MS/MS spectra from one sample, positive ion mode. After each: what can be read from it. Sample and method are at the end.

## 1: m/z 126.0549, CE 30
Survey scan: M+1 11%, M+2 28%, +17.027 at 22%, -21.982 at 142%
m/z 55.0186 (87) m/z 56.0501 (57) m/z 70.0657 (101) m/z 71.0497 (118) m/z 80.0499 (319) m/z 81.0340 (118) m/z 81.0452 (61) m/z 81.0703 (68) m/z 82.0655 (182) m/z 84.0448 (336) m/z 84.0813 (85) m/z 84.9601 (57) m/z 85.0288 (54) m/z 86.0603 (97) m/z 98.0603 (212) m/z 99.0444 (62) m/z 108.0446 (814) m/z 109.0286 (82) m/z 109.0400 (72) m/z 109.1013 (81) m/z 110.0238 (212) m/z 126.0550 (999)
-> C6H8NO2+; most likely C6H7NO2 as [M+H]+. No structure assigned. Confidence 0.79. It comes off at 530 s.
Peak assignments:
  55.0186: C3H3O+ (loss of C3H5NO)
  56.0501: C3H6N+ (loss of C3H2O2)
  70.0657: C4H8N+ (loss of C2O2)
  71.0497: C4H7O+ (loss of C2HNO)
  80.0499: C5H6N+ (loss of CH2O2)
  81.0340: C5H5O+ (loss of CH3NO)
  82.0655: C5H8N+ (loss of CO2)
  84.0448: C4H6NO+ (loss of C2H2O)
  85.0288: C4H5O2+ (loss of C2H3N)
  98.0603: C5H8NO+ (loss of CO)
  99.0444: C5H7O2+ (loss of HCN)
  108.0446: C6H6NO+ (loss of H2O)
  109.0286: C6H5O2+ (loss of NH3)
  110.0238: C5H4NO2+ (loss of CH4)
  126.0550: precursor

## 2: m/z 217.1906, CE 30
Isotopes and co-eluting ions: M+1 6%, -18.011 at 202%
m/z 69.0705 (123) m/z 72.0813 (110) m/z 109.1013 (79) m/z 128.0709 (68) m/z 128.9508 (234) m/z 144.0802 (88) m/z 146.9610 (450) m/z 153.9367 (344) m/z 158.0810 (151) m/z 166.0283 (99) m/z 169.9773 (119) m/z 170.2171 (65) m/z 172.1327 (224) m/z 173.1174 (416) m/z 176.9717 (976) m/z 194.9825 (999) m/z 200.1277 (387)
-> Ion formula probably C11H25N2O2+. This ion alone may not settle the call. Much of the strong signal is not assigned to this ion. It comes off at 525 s.

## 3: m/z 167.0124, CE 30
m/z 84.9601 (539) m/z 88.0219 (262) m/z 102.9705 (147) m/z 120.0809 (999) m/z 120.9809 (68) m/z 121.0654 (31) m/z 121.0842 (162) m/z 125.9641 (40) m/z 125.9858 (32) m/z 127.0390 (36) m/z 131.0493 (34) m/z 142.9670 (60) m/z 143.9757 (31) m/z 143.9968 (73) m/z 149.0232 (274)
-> Formula: undetermined. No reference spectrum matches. The spectrum may be mixed. It comes off at 534 s.

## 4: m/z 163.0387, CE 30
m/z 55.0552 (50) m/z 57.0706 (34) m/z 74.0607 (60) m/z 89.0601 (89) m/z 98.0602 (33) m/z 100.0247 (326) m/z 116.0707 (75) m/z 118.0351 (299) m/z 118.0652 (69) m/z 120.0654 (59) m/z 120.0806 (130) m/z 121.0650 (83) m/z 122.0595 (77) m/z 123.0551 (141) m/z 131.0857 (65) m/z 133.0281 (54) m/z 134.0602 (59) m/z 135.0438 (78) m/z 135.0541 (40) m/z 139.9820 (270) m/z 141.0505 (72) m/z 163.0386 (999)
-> By mass alone: 116.0707 C5H10NO2+, 98.0602 C5H8NO+, 89.0601 C4H9O2+, 74.0607 C3H8NO+. Often a marker: 89.0601 (polyethylene glycol unit); isomers are possible. Formula: undetermined. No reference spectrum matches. The spectrum may be mixed. It comes off at 540 s.

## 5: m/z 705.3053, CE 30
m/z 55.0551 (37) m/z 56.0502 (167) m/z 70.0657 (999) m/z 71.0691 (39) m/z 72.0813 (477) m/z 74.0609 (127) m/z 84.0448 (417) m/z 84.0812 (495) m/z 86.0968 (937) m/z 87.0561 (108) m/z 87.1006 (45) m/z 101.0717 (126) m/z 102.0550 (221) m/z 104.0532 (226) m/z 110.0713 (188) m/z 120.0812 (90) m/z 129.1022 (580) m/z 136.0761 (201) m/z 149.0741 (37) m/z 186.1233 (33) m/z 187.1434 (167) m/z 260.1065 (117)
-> By mass alone: 136.0761 C8H10NO+, 129.1022 C6H13N2O+, 120.0812 C8H10N+, 110.0713 C5H8N3+, 102.0550 C4H8NO2+, 101.0717 C4H9N2O+, 86.0968 C5H12N+, 84.0812 C5H10N+, 84.0448 C4H6NO+, 72.0813 C4H10N+, 70.0657 C4H8N+. Often a marker: 136.0761 (tyrosine immonium), 110.0713 (histidine immonium), 86.0968 (leucine or isoleucine immonium); isomers are possible. Candidate ion formulas, none certain: C23H53N4O18S+ (78% of fragment height). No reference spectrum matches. The spectrum may be mixed. It comes off at 525 s.

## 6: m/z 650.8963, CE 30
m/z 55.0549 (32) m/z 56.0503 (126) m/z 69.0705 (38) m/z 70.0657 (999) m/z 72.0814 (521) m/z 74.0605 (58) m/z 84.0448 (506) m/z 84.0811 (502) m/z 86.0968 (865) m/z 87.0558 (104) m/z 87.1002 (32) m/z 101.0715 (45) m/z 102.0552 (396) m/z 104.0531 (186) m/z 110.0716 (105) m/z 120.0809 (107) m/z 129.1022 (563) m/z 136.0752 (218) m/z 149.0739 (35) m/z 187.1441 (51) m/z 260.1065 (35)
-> By mass alone: 129.1022 C6H13N2O+, 120.0809 C8H10N+, 110.0716 C5H8N3+, 102.0552 C4H8NO2+, 87.0558 C3H7N2O+, 86.0968 C5H12N+, 84.0811 C5H10N+, 84.0448 C4H6NO+, 74.0605 C3H8NO+, 72.0814 C4H10N+, 70.0657 C4H8N+. Often a marker: 86.0968 (leucine or isoleucine immonium), 84.0811 (lysine or pipecolate immonium), 84.0448 (glutamate or glutamine fragment); isomers are possible. Formula: undetermined. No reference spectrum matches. The spectrum may be mixed. It comes off at 531 s.

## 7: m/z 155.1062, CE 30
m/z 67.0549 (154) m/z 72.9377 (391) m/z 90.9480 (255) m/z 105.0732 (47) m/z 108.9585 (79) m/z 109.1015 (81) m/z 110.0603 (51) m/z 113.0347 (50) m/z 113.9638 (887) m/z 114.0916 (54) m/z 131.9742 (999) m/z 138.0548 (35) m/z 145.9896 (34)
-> Ion formula probably C9H15O2+. This ion alone may not settle the call. Much of the strong signal is not assigned to this ion. The spectrum may be mixed. It comes off at 527 s.

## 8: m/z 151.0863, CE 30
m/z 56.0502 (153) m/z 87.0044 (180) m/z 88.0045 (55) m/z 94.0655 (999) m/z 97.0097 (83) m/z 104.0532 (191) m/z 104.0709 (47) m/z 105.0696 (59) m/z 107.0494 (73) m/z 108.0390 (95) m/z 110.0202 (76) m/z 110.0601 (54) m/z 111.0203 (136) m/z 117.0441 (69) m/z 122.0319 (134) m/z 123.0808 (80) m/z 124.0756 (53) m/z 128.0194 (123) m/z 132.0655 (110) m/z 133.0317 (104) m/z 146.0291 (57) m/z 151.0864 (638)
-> C8H11N2O+; most likely C8H10N2O as [M+H]+. No structure assigned. Confidence 0.77. The spectrum may be mixed. It comes off at 524 s.
Candidates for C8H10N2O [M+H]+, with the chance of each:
  2-Aminoacetanilide, NCC(=O)Nc1ccccc1 0.10
  not listed 0.90
Peak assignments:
  56.0502: C3H6N+ (loss of C5H5NO)
  94.0655: C6H8N+ (loss of C2H3NO)
  107.0494: C7H7O+ (loss of CH4N2)
  110.0601: C6H8NO+ (loss of C2H3N)
  117.0441: C7H5N2+ (loss of CH6O)
  124.0756: C7H10NO+ (loss of HCN)
  151.0864: precursor

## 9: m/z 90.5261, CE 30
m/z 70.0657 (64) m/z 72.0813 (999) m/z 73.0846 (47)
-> Formula: undetermined. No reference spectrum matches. The spectrum may be mixed. It comes off at 538 s.

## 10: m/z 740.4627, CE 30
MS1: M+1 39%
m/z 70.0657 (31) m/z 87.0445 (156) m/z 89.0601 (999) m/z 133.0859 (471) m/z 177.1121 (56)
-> [M+NH4]+ of C32H66O17, probably HO-PEG16-OH, OCCOCCOCCOCCOCCOCCOCCOCCOCCOCCOCCOCCOCCOCCOCCOCCO. Confidence 0.84. It comes off at 536 s.
Candidates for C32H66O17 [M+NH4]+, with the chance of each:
  HO-PEG16-OH, OCCOCCOCCOCCOCCOCCOCCOCCOCCOCCOCCOCCOCCOCCOCCOCCO 0.84
  not listed 0.16
Peak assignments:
  87.0445: C4H7O2+
  89.0601: C4H9O2+ (*CCOCCO)
  133.0859: C6H13O3+ (*CCOCCOCCO)
  177.1121: C8H17O4+ (*CCOCCOCCOCCO)

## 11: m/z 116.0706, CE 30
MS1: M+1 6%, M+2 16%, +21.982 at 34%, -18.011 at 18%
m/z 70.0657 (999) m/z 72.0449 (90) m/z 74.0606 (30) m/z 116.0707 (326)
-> [M+H]+ of C5H9NO2, probably Proline, O=C(O)C1CCCN1. Class: Carboxylic acids and derivatives. Confidence 0.80. It comes off at 524 s.
Candidates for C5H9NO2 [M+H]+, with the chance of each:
  Proline, O=C(O)C1CCCN1 0.80
  not listed 0.20
Peak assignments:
  70.0657: C4H8N+ pyrrolinium (proline/pyrrolidine immonium)
  72.0449: C3H6NO+ (loss of C2H4O)
  116.0707: precursor

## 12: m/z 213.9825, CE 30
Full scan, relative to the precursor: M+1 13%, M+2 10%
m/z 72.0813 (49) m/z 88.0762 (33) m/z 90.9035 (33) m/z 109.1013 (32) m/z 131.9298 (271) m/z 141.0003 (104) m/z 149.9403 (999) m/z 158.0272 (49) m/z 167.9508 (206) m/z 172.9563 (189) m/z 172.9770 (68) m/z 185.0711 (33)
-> Probably not a sample metabolite as such: iron adduct ion, FeC6H9N3Cl+. Confidence 0.69. It comes off at 533 s.

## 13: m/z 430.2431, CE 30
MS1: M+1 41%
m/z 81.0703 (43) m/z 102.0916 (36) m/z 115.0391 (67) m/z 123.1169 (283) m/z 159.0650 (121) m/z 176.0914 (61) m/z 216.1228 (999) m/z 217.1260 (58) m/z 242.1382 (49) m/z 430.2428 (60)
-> [M+H]+ of C21H35NO8, probably COC(=O)CCC(=O)OCCN1C(C)(C)CC(OC(=O)CCC(=O)OC)CC1(C)C. Class: Carboxylic acids and derivatives. Confidence 0.78. It comes off at 539 s.
Candidates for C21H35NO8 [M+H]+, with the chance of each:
  COC(=O)CCC(=O)OCCN1C(C)(C)CC(OC(=O)CCC(=O)OC)CC1(C)C 0.78
  not listed 0.22
Peak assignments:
  81.0703: C6H9+
  115.0391: C5H7O3+ (*C(=O)CCC(=O)OC)
  123.1169: C9H15+
  159.0650: C7H11O4+ (*CCOC(=O)CCC(=O)OC)
  176.0914: C7H14NO4+
  216.1228: C10H18NO4+
  430.2428: precursor

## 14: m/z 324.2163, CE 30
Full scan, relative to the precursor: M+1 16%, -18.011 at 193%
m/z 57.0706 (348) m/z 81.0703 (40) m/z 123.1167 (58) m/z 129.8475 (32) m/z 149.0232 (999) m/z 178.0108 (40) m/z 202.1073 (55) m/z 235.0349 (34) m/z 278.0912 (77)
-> C18H30NO4+; most likely C18H26O4 as [M+NH4]+. No structure assigned. Class: Benzene and substituted derivatives. Confidence 0.94. It comes off at 523 s.
Candidates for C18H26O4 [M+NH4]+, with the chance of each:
  Dipentyl phthalate, CCCCCOC(=O)c1ccccc1C(=O)OCCCCC 0.22
  CC(C)CCCOC(=O)c1ccccc1C(=O)OCC(C)C 0.09
  Monoisodecyl phthalate, CC(C)CCCCCCCOC(=O)c1ccccc1C(=O)O 0.07
  1-O-hexyl 2-O-(2-methylpropyl) benzene-1,2-dicarboxylate, CCCCCCOC(=O)c1ccccc1C(=O)OCC(C)C 0.06
  Diisopentyl phthalate, CC(C)CCOC(=O)c1ccccc1C(=O)OCCC(C)C 0.05
  not listed 0.51
Peak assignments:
  57.0706: C4H9+
  81.0703: C6H9+
  123.1167: C9H15+
  149.0232: C8H5O3+
  202.1073: C9H16NO4+

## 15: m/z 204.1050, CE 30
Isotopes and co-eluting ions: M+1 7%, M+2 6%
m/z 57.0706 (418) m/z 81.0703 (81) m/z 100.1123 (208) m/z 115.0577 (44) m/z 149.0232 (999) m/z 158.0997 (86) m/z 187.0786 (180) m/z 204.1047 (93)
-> C9H18NO2S+; most likely C9H17NO2S as [M+H]+. No structure assigned. Much of the strong signal is not assigned to this ion. It comes off at 537 s.

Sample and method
Species: Mus musculus
Acquired on: Thermo Q Exactive Orbitrap
Study design: Mice underwent unilateral renal ischemia-reperfusion (UIR) or sham surgery, then received FG4592 or vehicle daily for 18 days. Kidney metabolomes at day 21 were compared to study the AKI to CKD transition and the effect of FG4592.
Sample metadata: method: positive mode; time: day 21 after surgery; treatment: unilateral ischemia-reperfusion (UIR); material: kidney; strain: C57BL/6
Title: The metabolomic resetting effect of FG4592 in AKI to CKD transition-day 21
